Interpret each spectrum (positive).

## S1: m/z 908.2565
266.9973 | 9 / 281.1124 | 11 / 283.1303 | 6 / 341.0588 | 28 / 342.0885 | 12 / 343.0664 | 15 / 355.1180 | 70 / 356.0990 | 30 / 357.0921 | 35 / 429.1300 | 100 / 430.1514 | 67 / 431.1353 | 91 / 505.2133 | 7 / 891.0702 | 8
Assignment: Likely siloxane background ion. A better scan would help confirm this. (p = 0.93). tR 3991 s.

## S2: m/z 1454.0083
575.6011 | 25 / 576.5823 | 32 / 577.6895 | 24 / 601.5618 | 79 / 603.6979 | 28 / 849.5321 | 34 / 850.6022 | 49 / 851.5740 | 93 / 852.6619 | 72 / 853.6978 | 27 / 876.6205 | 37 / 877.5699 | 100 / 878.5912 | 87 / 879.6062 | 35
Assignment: Tentative composition C81H147O17P2+. This ion alone may not settle the call. Much of the strong signal is not assigned to this ion. tR 3967 s.

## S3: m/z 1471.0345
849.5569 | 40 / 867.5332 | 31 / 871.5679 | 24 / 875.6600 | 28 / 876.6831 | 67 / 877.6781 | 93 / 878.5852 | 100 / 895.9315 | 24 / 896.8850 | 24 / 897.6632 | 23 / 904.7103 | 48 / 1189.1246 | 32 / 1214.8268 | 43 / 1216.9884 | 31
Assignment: Tentative composition C81H150NO17P2+. tR 3991 s.

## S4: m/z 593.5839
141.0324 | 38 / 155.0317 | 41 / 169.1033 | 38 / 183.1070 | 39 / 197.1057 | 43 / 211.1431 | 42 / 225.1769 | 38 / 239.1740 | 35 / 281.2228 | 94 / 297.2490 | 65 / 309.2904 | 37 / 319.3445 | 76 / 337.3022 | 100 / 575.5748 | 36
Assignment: Tentative composition C39H77O3+. A better scan would help confirm this. Much of the strong signal is not assigned to this ion. tR 4011 s.

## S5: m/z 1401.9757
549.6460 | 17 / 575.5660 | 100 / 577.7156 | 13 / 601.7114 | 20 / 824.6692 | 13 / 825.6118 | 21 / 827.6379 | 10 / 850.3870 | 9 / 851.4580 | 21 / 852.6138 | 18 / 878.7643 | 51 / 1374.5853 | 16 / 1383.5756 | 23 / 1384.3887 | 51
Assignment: Tentative composition C77H143O17P2+. This ion alone may not settle the call. Much of the strong signal is not assigned to this ion. tR 3942 s.

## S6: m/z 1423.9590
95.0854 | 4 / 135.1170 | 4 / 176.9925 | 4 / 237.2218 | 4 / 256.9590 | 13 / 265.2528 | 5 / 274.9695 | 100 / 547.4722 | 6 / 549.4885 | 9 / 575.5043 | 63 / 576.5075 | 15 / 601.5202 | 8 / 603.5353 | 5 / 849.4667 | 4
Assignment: A weak lead: CL 68:4, C77H142O17P2, [M+Na]+. (p = 0.52). tR 3942 s.
Assigned peaks: 274.9695: C3H10NaO9P2+ | 265.2528: C18H33O+ | 256.9590: C3H8NaO8P2+ | 237.2218: C16H29O+ | 95.0854: C7H11+

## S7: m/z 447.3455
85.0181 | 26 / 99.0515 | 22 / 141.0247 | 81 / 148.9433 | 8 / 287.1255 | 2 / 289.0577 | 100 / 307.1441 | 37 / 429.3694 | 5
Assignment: Tentative composition C28H47O4+. A better scan would help confirm this. Much of the strong signal is not assigned to this ion. tR 3995 s.

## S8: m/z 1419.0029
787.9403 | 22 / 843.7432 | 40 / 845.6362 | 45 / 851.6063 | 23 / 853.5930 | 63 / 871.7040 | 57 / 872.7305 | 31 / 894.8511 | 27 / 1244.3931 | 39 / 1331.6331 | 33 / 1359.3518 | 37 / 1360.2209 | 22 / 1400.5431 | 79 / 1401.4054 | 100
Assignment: Tentative composition C77H146NO17P2+. A better scan would help confirm this. Much of the strong signal is not assigned to this ion. tR 3968 s.

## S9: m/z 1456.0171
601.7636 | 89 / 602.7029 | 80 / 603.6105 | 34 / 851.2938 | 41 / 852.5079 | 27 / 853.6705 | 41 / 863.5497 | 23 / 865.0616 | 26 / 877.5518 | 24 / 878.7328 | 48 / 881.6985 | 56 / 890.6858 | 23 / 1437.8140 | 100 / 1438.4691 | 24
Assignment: Tentative composition C81H149O17P2+. This ion alone may not settle the call. Much of the strong signal is not assigned to this ion. tR 3971 s.

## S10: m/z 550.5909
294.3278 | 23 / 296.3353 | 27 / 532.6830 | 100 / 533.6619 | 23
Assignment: Likely inorganic or metal-containing ion. (p = 0.80). tR 3996 s.

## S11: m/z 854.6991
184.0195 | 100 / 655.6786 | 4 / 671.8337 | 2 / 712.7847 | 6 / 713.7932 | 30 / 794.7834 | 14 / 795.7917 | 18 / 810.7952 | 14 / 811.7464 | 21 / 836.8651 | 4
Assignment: Tentative composition C50H97NO7P+. A better scan would help confirm this. Much of the strong signal is not assigned to this ion. tR 3947 s.

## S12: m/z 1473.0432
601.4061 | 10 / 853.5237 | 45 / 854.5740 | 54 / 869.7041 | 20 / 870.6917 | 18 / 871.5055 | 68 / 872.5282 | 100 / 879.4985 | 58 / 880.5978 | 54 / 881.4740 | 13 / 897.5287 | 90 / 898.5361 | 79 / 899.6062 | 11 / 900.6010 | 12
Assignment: Tentative composition C81H152NO17P2+. A better scan would help confirm this. Much of the strong signal is not assigned to this ion. tR 3966 s.

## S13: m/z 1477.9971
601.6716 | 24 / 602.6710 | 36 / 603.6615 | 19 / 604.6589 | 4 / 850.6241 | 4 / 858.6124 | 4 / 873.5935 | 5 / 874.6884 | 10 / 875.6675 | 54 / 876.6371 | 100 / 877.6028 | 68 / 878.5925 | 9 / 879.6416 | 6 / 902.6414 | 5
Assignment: Tentative composition C81H148NaO17P2+. A better scan would help confirm this. Much of the strong signal is not assigned to this ion. tR 3973 s.

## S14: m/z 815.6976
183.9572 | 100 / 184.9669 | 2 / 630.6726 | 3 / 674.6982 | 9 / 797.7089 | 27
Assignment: Tentative composition C47H96N2O6P+. tR 3974 s.

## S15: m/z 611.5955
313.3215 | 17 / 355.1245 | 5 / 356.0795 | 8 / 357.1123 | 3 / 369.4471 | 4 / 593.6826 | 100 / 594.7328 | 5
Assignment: Tentative composition C39H79O4+. A better scan would help confirm this. Much of the strong signal is not assigned to this ion. tR 4013 s.

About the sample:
Species: Homo sapiens
Acquired on: LTQ Orbitrap Velos
Run details: method: lipidomics, positive mode; time: 0 hours; treatment: mock infection; material: Calu-3 2B4 cells
Project: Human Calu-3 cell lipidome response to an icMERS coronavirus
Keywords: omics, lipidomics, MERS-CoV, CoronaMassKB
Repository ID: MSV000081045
